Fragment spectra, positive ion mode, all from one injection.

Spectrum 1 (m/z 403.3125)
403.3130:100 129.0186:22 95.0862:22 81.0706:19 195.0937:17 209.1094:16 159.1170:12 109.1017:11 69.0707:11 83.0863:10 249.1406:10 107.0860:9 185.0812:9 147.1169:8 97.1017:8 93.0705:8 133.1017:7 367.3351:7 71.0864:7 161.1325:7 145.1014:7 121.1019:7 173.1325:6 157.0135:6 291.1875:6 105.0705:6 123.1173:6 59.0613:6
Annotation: Fragments with one fitting formula: 133.1017 C10H13+, 123.1173 C9H15+, 121.1019 C9H13+, 109.1017 C8H13+, 107.0860 C8H11+, 105.0705 C8H9+, 97.1017 C7H13+, 95.0862 C7H11+, 93.0705 C7H9+, 83.0863 C6H11+, 81.0706 C6H9+, 71.0864 C5H11+, 69.0707 C5H9+, 59.0613 C2H7N2+. Retention time: 17.0 min.

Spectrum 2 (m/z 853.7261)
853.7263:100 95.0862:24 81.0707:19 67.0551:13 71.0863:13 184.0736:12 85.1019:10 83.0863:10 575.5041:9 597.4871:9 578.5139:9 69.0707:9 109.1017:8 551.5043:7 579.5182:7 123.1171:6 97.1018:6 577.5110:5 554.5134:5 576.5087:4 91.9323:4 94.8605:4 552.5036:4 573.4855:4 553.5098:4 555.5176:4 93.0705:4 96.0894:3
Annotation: Fragments with one fitting formula: 109.1017 C8H13+, 97.1018 C7H13+, 95.0862 C7H11+, 93.0705 C7H9+, 85.1019 C6H13+, 83.0863 C6H11+, 81.0707 C6H9+, 71.0863 C5H11+, 69.0707 C5H9+, 67.0551 C5H7+. Retention time: 16.5 min.

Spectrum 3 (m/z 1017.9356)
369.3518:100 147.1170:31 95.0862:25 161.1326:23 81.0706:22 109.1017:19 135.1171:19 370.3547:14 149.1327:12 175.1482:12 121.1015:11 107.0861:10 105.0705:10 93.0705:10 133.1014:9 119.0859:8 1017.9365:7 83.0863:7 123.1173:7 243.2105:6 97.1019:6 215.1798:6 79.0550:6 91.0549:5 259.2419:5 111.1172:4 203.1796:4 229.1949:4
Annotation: Fragments with one fitting formula: 123.1173 C9H15+, 121.1015 C9H13+, 119.0859 C9H11+, 109.1017 C8H13+, 107.0861 C8H11+, 105.0705 C8H9+, 97.1019 C7H13+, 95.0862 C7H11+, 93.0705 C7H9+, 91.0549 C7H7+, 83.0863 C6H11+, 81.0706 C6H9+, 79.0550 C6H7+. Retention time: 17.0 min.

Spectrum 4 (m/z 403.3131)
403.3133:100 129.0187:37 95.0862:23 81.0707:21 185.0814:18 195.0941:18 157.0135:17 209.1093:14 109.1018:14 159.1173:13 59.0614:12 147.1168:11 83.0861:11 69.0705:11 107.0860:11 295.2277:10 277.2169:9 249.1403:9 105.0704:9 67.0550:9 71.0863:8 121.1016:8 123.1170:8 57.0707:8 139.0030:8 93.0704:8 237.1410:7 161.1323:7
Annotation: Fragments with one fitting formula: 121.1016 C9H13+, 109.1018 C8H13+, 107.0860 C8H11+, 105.0704 C8H9+, 95.0862 C7H11+, 93.0704 C7H9+, 83.0861 C6H11+, 81.0707 C6H9+, 71.0863 C5H11+, 69.0705 C5H9+, 67.0550 C5H7+, 59.0614 C2H7N2+, 57.0707 C4H9+. Retention time: 17.4 min.

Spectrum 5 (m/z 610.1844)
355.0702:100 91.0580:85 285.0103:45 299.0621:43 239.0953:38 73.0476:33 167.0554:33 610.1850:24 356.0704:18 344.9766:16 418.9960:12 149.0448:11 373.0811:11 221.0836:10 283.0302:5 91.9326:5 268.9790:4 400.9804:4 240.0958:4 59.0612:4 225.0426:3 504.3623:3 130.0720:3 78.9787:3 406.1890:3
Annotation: Likely siloxane background ion. Retention time: 17.0 min.

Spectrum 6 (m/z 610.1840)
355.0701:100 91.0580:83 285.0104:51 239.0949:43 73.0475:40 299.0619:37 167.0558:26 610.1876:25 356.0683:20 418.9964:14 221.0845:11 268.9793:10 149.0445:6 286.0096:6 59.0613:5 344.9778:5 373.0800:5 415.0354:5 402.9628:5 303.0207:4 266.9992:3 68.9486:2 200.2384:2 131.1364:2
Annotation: Likely siloxane background ion. Retention time: 16.7 min.

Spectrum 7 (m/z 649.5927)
81.0706:100[C6H9+] 649.5924:51[C45H77O2+ precursor] 95.0862:36[C7H11+] 361.3099:35[C24H41O2+] 93.0705:24[C7H9+] 369.3519:22[C27H45+] 135.1171:19[C10H15+] 109.1017:19[C8H13+] 121.1017:18[C9H13+] 107.0863:18[C8H11+] 373.3116:17[C25H41O2+] 67.0551:13[C5H7+] 119.0859:13[C9H11+] 133.1018:12[C10H13+] 149.1329:12[C11H17+] 147.1174:11[C11H15+] 79.0550:11[C6H7+] 69.0706:10[C5H9+] 123.1170:9[C9H15+] 83.0862:9[C6H11+] 91.0549:8[C7H7+] 105.0706:7[C8H9+] 161.1329:7[C12H17+] 347.2946:7[C23H39O2+] 175.1480:6[C13H19+] 137.1326:6[C10H17+] 189.1637:6[C14H21+] 163.1483:6[C12H19+]
Annotation: A weak lead: CE 18:2, C45H76O2, [M+H]+. Retention time: 17.0 min.

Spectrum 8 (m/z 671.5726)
671.5744:100[C45H76NaO2+ precursor] 303.2297:13[C18H32NaO2+] 399.3620:7 91.9331:5 95.0862:4[C7H11+] 147.1169:4[C11H15+] 81.0706:4[C6H9+] 161.1326:3[C12H17+] 367.3362:3 109.1017:3[C8H13+] 135.1174:3[C10H15+] 149.1331:2[C11H17+] 159.1168:1[C12H15+] 119.0858:1[C9H11+] 83.0862:1[C6H11+] 369.3518:1 69.0707:1[C5H9+] 105.0703:1[C8H9+] 133.1014:1[C10H13+] 107.0860:1[C8H11+] 655.5980:1 121.1016:1[C9H13+] 97.1021:1[C7H13+] 67.0550:1[C5H7+] 304.2341:1 93.0704:1[C7H9+] 71.0862:1[C5H11+] 145.1011:1[C11H13+]
Annotation: Ion C45H76NaO2+, likely [M+Na]+ of C45H76O2; structure open. Retention time: 17.0 min.

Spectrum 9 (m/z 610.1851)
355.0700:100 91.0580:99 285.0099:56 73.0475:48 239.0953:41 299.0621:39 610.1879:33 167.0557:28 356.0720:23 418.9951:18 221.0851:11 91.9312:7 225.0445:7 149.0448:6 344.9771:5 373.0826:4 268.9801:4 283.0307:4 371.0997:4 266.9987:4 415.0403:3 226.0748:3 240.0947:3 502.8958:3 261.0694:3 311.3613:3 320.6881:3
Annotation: Likely siloxane background ion. Retention time: 17.4 min.

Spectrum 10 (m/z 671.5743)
671.5744:100[C45H76NaO2+ precursor] 303.2287:14[C18H32NaO2+] 91.9298:9 81.0706:7[C6H9+] 73.0291:6[C3H5O2+] 95.0862:6[C7H11+] 109.1017:3[C8H13+] 83.0862:3[C6H11+] 371.3618:2 370.3551:2 69.0706:2[C5H9+] 369.3551:2[C27H45+] 147.1172:2[C11H15+] 161.1326:2[C12H17+] 135.1166:2[C10H15+] 97.1014:2[C7H13+] 203.8712:2 463.1692:2 57.0707:2[C4H9+] 71.0865:1[C5H11+] 249.0923:1 67.0552:1[C5H7+] 59.0611:1 75.0495:1
Annotation: A weak lead: CE 18:2, C45H76O2, [M+Na]+. Retention time: 17.2 min.

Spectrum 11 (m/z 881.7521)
881.7579:100[C55H102NaO6+ precursor] 95.0862:17[C7H11+] 81.0707:13[C6H9+] 69.0707:11[C5H9+] 83.0861:10[C6H11+] 67.0550:10[C5H7+] 579.5259:9 577.5204:9 580.5290:9 109.1019:8[C8H13+] 71.0864:6[C5H11+] 121.1016:6[C9H13+] 599.4968:6 97.1019:6[C7H13+] 606.5474:5 91.9290:5 578.5264:5 135.1174:5[C10H15+] 97.9748:5 603.5363:4 625.5191:4[C39H70NaO4+] 93.0706:4[C7H9+] 79.0550:3[C6H7+] 265.2534:3 607.5506:3[C40H72NaO2+] 85.1020:3[C6H13+] 581.5353:3 605.5428:3
Annotation: Ion C55H102NaO6+, likely [M+Na]+ of C55H102O6; structure open. Likely class: Glycerolipids. Retention time: 16.8 min.

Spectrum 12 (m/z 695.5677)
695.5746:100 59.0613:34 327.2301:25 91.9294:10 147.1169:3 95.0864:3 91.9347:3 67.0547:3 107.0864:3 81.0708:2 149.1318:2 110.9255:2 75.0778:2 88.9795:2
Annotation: Ion formula probably C47H76NaO2+. This scan alone may not settle the call. Retention time: 16.8 min.

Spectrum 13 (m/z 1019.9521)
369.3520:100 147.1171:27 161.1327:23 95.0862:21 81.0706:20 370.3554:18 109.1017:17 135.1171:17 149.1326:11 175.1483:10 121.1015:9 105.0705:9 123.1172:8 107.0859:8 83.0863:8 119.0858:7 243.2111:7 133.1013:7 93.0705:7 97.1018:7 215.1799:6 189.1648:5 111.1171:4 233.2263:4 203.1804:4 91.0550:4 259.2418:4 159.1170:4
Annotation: Fragments with one fitting formula: 123.1172 C9H15+, 109.1017 C8H13+, 107.0859 C8H11+, 105.0705 C8H9+, 97.1018 C7H13+, 95.0862 C7H11+, 93.0705 C7H9+, 83.0863 C6H11+, 81.0706 C6H9+. Retention time: 17.2 min.

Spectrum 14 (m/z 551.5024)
551.5042:100[C35H67O4+ precursor] 57.0708:40[C4H9+] 71.0863:39[C5H11+] 95.0862:34[C7H11+] 85.1018:30[C6H13+] 81.0706:25[C6H9+] 67.0551:17[C5H7+] 109.1015:17[C8H13+] 91.9308:16 83.0862:15[C6H11+] 69.0707:14[C5H9+] 123.1174:8[C9H15+] 239.2371:7[C16H31O+] 97.1018:7[C7H13+] 59.0613:6 88.1128:2 55.0550:2[C4H7+] 358.0493:2 313.9881:2 137.1321:1
Annotation: Ion formula probably C35H67O4+. Retention time: 16.6 min.

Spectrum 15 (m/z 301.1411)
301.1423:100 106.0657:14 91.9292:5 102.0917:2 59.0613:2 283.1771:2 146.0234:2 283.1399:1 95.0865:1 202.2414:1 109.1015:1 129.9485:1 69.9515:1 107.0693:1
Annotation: Ion formula probably C16H22NaO4+. This scan alone may not settle the call. Retention time: 17.1 min.

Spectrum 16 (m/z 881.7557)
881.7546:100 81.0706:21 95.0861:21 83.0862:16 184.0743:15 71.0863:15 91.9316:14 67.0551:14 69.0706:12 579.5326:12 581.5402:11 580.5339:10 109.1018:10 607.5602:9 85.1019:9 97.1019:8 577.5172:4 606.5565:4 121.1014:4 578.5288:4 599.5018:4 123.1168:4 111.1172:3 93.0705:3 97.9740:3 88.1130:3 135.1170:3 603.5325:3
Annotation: Fragments with one fitting formula: 111.1172 C8H15+, 109.1018 C8H13+, 97.1019 C7H13+, 95.0861 C7H11+, 93.0705 C7H9+, 88.1130 C5H14N+, 85.1019 C6H13+, 83.0862 C6H11+, 81.0706 C6H9+, 71.0863 C5H11+, 69.0706 C5H9+, 67.0551 C5H7+. Retention time: 17.2 min.

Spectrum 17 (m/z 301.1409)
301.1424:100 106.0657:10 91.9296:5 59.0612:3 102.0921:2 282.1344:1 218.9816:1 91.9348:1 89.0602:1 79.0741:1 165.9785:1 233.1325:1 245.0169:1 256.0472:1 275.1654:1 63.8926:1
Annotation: Ion formula probably C16H22NaO4+. This scan alone may not settle the call. Retention time: 16.7 min.

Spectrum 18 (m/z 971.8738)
88.1128:100[C5H14N+] 91.9285:17 81.0705:12[C6H9+] 91.9348:11 95.0861:6[C7H11+] 671.5834:5 97.1018:4[C7H13+] 69.0708:4 109.1011:3 253.2847:3 323.6618:3 84.9114:3 454.8617:3 93.0705:3 141.9385:3 83.0862:2 102.9683:2
Annotation: Ion formula probably C61H115N2O6+. Another ion of the same compound would help confirm this. Retention time: 17.0 min.

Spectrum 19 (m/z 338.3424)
338.3415:100[C22H44NO+ precursor] 59.0612:86 91.9323:31 97.1018:30[C7H13+] 60.0817:28[C3H10N+] 69.0706:27[C5H9+] 83.0862:26[C6H11+] 321.3146:22[C22H41O+ (loss of NH3)] 95.0861:17[C7H11+] 57.0707:16[C4H9+] 71.0863:15[C5H11+] 81.0706:13[C6H9+] 135.1170:13[C10H15+] 149.0235:12 55.0551:8[C4H7+] 103.0760:7 111.0806:7[C7H11O+] 303.3046:7[C22H39+ (loss of H2O + NH3)] 121.1016:7[C9H13+] 109.1016:6[C8H13+] 97.0654:6[C6H9O+] 107.0860:6[C8H11+] 256.2642:5[C16H34NO+ (loss of C6H10)] 114.0916:5[C6H12NO+] 100.0761:5[C5H10NO+] 111.1174:5[C8H15+] 67.0551:5[C5H7+] 82.9455:4
Annotation: Ion C22H44NO+, likely [M+H]+ of C22H43NO; structure open. Retention time: 17.4 min.

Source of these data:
Species: Homo sapiens
Mass spectrometer: Q-Exactive
Preparation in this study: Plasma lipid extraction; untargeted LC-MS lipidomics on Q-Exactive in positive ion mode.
Material: plasma
Clinical group: early-stage lung cancer
Method: positive mode LC-MS, Q-Exactive
Dataset: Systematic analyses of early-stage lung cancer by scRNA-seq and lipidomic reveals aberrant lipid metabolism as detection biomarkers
